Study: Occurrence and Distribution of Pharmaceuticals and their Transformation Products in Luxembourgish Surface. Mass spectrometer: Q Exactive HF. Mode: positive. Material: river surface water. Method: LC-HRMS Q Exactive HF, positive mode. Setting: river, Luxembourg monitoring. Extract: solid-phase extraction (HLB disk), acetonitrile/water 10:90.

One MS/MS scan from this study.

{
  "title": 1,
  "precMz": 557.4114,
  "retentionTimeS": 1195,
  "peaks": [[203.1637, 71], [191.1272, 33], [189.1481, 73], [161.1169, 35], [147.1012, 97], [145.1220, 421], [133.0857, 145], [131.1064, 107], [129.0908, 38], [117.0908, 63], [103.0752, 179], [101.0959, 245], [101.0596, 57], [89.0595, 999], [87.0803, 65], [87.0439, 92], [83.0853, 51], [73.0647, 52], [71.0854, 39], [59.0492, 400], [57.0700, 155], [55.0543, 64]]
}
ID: Low-mass fragments fit 89.0595 C4H9O2+, 87.0439 C4H7O2+, 83.0853 C6H11+, 59.0492 C3H7O+, 57.0700 C4H9+, 55.0543 C4H7+. Formula: undetermined. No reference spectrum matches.
